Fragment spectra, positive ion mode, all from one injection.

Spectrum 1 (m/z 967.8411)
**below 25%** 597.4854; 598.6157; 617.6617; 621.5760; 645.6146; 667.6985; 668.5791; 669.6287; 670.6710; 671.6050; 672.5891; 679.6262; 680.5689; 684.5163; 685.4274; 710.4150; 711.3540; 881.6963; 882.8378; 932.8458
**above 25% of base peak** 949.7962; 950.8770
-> Best ion formula, uncertain: C61H111N2O6+. This ion alone may not settle the call. Much of the strong signal is not assigned to this ion. Observed at 1673 s.

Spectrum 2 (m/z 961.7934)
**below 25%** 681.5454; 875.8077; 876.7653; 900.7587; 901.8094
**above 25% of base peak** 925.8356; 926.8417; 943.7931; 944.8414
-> Best ion formula, uncertain: C61H105N2O6+. This ion alone may not settle the call. Much of the strong signal is not assigned to this ion. Observed at 1591 s.

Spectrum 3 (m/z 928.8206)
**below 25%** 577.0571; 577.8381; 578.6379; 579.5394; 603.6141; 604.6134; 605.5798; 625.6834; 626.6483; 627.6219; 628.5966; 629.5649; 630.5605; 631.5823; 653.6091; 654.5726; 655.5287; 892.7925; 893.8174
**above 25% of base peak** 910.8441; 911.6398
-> Best ion formula, uncertain: C59H108NO6+. What was isolated is the M+2 isotope of that ion. Observed at 1664 s.

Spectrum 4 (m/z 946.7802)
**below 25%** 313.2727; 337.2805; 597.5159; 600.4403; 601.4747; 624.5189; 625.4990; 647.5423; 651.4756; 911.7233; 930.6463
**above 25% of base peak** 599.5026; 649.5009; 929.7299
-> Best ion formula, uncertain: C61H104NO6+. A better scan would help confirm this. Much of the strong signal is not assigned to this ion. Observed at 1589 s.

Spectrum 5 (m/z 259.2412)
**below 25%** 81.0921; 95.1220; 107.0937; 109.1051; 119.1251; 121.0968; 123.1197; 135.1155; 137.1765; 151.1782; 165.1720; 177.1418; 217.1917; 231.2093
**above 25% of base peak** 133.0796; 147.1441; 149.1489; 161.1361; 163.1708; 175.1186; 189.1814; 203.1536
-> The ion is C19H31+. A better scan would help confirm this. Much of the strong signal is not assigned to this ion. Observed at 1702 s.

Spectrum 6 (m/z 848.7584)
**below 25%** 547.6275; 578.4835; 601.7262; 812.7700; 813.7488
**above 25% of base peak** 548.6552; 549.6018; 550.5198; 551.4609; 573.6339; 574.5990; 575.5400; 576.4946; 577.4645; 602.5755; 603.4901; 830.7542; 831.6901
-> Best ion formula, uncertain: C53H100NO6+. What was isolated is the M+2 isotope of that ion. Observed at 1620 s.

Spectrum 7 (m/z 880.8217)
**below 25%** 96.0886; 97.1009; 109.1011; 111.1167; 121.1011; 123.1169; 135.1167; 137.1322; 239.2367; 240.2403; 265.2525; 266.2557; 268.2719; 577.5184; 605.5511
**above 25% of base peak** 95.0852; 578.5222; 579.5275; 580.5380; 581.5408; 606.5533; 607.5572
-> Best ion formula, uncertain: C55H108NO6+. What was isolated is the M+2 isotope of that ion. Observed at 1707 s.

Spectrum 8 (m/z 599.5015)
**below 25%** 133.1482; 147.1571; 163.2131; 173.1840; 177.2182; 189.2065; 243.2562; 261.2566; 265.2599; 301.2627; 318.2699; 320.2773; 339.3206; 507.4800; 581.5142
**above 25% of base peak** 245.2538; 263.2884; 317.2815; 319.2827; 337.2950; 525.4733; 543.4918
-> Best ion formula, uncertain: C39H67O4+. Much of the strong signal is not assigned to this ion. Observed at 1600 s.

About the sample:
Species: Homo sapiens
Material: plasma
Method: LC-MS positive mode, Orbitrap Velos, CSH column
Extract: modified Folch chloroform/methanol
Title: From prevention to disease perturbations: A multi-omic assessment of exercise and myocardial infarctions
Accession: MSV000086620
